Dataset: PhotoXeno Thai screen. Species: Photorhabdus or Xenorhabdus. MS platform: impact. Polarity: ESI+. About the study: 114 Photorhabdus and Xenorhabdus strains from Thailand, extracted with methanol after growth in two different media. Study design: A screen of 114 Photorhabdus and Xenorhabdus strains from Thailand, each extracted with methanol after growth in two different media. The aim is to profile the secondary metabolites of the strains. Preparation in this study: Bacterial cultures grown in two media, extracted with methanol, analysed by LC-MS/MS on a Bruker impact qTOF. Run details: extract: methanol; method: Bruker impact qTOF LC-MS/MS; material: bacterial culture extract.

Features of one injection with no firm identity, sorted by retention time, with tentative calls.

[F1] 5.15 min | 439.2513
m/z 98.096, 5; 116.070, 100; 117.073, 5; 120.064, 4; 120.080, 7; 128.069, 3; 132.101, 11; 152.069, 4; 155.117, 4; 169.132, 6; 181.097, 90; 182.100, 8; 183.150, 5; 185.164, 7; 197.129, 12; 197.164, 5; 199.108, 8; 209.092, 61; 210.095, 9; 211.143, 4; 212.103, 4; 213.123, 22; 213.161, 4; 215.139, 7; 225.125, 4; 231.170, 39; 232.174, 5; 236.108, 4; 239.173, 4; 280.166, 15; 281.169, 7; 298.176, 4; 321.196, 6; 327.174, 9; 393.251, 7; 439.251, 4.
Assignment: Tentative composition C21H35N4O6+.
Assigned peaks: 98.096 C6H12N+; 116.070 C5H10NO2+; 132.101 C6H14NO2+; 152.069 C8H10NO2+; 169.132 C9H17N2O+; 181.097 C9H13N2O2+; 183.150 C10H19N2O+; 185.164 C10H21N2O+; 197.129 C10H17N2O2+; 197.164 C11H21N2O+; 199.108 C9H15N2O3+; 209.092 C10H13N2O3+; 212.103 C9H14N3O3+; 213.123 C10H17N2O3+; 215.139 C10H19N2O3+; 225.125 C16H17O+; 231.170 C11H23N2O3+; 236.108 C16H14NO+; 321.196 C14H29N2O6+; 327.174 C17H27O6+; 393.251 C20H33N4O4+ loss of CH2O2; 439.251 precursor

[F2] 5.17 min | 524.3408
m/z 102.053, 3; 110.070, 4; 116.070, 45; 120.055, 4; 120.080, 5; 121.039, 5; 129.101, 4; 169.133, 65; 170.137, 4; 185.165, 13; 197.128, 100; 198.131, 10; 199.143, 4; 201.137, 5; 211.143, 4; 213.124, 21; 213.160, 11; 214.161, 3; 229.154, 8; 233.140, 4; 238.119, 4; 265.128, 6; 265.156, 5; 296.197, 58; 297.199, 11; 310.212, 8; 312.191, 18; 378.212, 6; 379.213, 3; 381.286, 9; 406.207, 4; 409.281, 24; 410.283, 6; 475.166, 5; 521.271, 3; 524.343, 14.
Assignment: [M+H]+ of C26H45N5O6; a weak lead is CC(C)CC(NC(=O)C(NC(=O)C1CCCN1C(=O)C(N)C(C)C)C(C)C)C(=O)N1CCCC1C(=O)O or something close to it. Likely class: Polypeptides.
Assigned peaks: 116.070 C5H10NO2+; 121.039 C6H5N2O+; 169.133 C9H17N2O+; 185.165 C10H21N2O+; 197.128 C10H17N2O2+; 199.143 C10H19N2O2+; 201.137 C13H17N2+; 213.160 C11H21N2O2+; 229.154 C11H21N2O3+; 265.128 C12H17N4O3+; 296.197 C15H26N3O3+; 310.212 C16H28N3O3+; 312.191 C15H26N3O4+; 409.281 C21H37N4O4+; 524.343 precursor

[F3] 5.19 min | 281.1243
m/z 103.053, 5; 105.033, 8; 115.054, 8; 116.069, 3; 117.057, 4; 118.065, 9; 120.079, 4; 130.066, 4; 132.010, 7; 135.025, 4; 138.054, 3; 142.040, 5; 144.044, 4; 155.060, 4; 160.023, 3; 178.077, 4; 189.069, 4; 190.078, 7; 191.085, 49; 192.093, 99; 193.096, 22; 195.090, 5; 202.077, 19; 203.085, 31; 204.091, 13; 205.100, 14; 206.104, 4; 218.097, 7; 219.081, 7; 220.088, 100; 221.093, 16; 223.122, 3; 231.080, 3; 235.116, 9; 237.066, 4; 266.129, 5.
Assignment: Probably not a sample metabolite as such: calcium adduct ion, CaC10H25O6+.

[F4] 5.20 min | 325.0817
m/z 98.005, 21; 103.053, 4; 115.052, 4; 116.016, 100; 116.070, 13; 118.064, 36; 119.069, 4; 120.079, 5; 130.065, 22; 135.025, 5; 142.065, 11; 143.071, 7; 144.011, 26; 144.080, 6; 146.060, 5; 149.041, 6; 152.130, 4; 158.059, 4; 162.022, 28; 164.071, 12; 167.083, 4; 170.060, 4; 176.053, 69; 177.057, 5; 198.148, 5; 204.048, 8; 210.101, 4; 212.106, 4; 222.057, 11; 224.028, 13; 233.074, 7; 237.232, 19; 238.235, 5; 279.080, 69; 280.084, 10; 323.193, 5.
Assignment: Small ions: 116.070 C5H10NO2+. Ranked ion formulas (unconfirmed): C14H17N2O5S+ (91% of fragment height).

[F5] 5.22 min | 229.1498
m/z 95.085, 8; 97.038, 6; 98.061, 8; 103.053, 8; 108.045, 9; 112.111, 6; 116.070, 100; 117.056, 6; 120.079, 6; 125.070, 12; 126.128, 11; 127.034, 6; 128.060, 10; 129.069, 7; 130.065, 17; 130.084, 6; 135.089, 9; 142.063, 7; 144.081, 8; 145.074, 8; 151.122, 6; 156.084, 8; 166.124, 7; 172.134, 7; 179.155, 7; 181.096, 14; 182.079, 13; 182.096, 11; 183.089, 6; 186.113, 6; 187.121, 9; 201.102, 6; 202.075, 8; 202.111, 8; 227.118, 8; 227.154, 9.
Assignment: Small ions: 126.128 C8H16N+.

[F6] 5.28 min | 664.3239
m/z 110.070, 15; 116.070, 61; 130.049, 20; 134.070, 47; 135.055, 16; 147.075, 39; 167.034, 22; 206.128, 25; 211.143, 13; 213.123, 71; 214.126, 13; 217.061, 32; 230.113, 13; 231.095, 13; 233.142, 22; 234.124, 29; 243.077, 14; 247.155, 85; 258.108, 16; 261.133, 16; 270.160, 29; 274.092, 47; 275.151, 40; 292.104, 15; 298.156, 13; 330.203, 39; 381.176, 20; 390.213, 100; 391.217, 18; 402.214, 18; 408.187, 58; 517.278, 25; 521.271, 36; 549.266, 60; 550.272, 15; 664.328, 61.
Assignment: Small ions: 116.070 C5H10NO2+.

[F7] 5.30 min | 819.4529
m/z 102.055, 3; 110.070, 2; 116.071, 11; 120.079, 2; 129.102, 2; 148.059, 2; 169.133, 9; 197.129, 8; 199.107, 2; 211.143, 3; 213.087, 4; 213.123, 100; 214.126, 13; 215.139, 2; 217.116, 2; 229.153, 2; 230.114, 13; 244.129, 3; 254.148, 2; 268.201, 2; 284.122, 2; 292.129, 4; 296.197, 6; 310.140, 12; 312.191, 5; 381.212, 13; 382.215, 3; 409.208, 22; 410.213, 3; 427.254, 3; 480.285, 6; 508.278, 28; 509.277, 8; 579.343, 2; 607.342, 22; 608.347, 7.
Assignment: Tentative composition C39H63N8O11+.
Assigned peaks: 116.071 C5H10NO2+; 169.133 C9H17N2O+; 213.123 C10H17N2O3+

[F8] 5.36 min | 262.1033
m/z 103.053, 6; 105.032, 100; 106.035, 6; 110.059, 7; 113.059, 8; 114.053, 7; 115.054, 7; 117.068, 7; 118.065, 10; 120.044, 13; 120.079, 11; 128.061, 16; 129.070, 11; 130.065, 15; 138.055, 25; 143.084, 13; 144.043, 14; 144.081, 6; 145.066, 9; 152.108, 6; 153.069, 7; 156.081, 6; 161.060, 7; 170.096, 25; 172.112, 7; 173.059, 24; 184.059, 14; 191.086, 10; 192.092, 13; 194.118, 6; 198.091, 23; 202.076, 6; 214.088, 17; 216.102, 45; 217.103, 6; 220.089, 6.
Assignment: Losses from the precursor: C6H6 to 184.059. Ranked ion formulas (unconfirmed): C14H16NO4+ (84% of fragment height). The first would be C14H15NO4 as [M+H]+. Assuming C14H16NO4+: assigned ions: 216.102 C13H14NO2+, 198.091 C13H12NO+, 184.059 C8H10NO4+, 173.059 C11H9O2+, 172.112 C12H14N+, 170.096 C12H12N+, 161.060 C10H9O2+, 156.081 C11H10N+, 153.069 C12H9+, 144.081 C10H10N+, 144.043 C9H6NO+, 143.084 C11H11+, 138.055 C7H8NO2+, 130.065 C9H8N+, 129.070 C10H9+, 120.044 C7H6NO+, 118.065 C8H8N+, 117.068 C9H9+, 115.054 C9H7+, 114.053 C5H8NO2+, 113.059 C6H9O2+, 110.059 C6H8NO+, 105.032 C7H5O+, 103.053 C8H7+.

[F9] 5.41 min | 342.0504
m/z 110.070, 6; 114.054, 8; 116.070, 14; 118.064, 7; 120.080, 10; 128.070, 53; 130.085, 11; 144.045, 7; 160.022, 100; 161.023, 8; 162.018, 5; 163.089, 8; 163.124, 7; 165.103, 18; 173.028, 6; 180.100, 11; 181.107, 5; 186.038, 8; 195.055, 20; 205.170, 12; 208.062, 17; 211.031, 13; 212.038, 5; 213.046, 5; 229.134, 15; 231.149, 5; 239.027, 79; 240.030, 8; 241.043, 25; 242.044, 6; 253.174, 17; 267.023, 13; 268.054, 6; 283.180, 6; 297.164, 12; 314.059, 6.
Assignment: Tentative composition C16H12N3O4S+.
Assigned peaks: 118.064 C8H8N+; 144.045 C9H6NO+; 160.022 C9H6NS+; 186.038 C11H8NS+; 195.055 C12H7N2O+; 211.031 C12H7N2S+; 213.046 C12H9N2S+; 239.027 C13H7N2OS+; 241.043 C13H9N2OS+; 268.054 C14H10N3OS+ loss of C2H2O3; 314.059 C15H12N3O3S+ loss of CO
Chance of each structure for C16H13N3O5S [M+H-H2O]+: Indolokine A8, O=C(O)CNC(=O)C1=NC(C(=O)O)=C(c2c[nH]c3ccccc23)SC1: 0.26; something else: 0.74

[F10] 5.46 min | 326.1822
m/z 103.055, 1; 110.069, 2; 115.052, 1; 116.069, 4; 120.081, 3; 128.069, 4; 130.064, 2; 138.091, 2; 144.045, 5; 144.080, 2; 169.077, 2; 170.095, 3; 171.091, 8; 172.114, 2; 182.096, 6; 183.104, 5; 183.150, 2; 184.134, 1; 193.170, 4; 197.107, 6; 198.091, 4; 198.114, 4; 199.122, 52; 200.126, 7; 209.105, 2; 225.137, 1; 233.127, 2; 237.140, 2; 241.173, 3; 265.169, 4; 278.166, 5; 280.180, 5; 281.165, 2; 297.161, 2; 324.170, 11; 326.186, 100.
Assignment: Small ions: 116.069 C5H10NO2+. Ranked ion formulas (unconfirmed): C19H24N3O2+ (91% of fragment height).

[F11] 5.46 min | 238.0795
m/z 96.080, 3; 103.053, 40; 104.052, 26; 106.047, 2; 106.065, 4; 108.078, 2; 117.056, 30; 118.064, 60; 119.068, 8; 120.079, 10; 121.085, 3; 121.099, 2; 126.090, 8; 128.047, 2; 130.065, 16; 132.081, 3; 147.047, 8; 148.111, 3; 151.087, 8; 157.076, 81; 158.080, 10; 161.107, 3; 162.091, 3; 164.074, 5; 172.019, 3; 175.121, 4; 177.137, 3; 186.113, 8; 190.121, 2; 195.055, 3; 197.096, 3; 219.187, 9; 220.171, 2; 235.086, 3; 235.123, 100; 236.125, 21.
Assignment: Tentative composition C13H13NNaO2+. This ion alone may not settle the call. Much of the strong signal is not assigned to this ion.

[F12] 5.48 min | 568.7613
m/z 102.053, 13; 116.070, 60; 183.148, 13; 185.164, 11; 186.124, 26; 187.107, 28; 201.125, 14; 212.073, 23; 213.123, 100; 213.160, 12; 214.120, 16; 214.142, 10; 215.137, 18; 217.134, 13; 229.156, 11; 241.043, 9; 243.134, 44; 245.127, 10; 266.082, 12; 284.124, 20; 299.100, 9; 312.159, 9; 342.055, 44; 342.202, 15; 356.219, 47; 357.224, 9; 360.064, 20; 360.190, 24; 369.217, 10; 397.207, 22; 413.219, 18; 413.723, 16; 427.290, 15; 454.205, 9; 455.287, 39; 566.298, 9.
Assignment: Small ions: 116.070 C5H10NO2+, 102.053 C4H8NO2+.

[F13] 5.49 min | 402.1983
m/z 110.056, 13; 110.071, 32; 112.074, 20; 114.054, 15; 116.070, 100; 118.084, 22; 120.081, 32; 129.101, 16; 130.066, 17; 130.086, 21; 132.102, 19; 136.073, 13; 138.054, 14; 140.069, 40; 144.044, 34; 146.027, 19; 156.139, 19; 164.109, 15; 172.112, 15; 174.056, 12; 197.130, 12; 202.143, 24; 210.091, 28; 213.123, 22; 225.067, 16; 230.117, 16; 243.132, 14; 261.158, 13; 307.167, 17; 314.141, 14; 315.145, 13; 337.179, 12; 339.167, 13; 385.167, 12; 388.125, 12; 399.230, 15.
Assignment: Small ions: 118.084 C5H12NO2+, 116.070 C5H10NO2+. Ranked ion formulas (unconfirmed): C21H28N3O5+ (92% of fragment height).

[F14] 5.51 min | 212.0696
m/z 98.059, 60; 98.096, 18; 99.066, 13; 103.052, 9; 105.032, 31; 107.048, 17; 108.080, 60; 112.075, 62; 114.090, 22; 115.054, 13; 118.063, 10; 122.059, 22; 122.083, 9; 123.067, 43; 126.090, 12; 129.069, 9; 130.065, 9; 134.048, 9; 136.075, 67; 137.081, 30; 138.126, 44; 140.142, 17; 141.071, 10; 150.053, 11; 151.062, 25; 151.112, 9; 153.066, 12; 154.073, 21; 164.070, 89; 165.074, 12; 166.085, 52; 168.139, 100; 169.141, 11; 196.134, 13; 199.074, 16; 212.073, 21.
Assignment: Small ions: 98.096 C6H12N+.

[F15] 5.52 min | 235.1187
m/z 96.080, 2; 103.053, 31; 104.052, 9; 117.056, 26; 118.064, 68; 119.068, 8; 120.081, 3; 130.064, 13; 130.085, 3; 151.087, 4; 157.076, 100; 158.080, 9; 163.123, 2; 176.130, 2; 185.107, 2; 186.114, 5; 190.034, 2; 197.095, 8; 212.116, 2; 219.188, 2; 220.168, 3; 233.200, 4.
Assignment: Tentative composition C16H15N2+.
Assigned peaks: 103.053 C8H7+; 118.064 C8H8N+; 130.064 C9H8N+; 157.076 C10H9N2+ loss of C6H6
